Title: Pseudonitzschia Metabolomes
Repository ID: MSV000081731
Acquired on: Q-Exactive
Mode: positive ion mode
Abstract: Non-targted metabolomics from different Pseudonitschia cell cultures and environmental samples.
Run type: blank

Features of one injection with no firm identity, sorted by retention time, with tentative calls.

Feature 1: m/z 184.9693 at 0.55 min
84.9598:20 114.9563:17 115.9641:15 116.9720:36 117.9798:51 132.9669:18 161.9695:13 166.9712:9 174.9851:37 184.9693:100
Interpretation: Likely inorganic or metal-containing ion. Confidence 0.80.

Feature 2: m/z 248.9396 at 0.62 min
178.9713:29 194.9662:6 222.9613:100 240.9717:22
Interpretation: Likely inorganic or metal-containing ion. Confidence 0.80.

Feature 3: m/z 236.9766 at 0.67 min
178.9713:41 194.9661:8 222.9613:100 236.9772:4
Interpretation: Likely inorganic or metal-containing ion. Confidence 0.80.

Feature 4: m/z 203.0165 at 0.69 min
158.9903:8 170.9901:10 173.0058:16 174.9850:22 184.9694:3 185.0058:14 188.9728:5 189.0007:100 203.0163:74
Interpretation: Reads as calcium adduct ion (CaC5H11N2O2S+). Confidence 0.80.

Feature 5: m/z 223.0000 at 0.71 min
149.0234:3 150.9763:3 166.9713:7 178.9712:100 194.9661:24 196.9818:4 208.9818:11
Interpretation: Likely inorganic or metal-containing ion. Confidence 0.80.

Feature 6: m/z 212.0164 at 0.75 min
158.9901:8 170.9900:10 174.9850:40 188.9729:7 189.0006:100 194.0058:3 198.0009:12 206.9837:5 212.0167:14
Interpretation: Reads as calcium adduct ion (CaC6H10N3OS+). Confidence 0.66.

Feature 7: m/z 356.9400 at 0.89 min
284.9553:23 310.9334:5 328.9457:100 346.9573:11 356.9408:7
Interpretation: Likely inorganic or metal-containing ion. Confidence 0.80.

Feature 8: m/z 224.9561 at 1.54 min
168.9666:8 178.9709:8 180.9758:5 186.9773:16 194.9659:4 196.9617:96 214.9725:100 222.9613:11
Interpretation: Likely inorganic or metal-containing ion. Confidence 0.80.
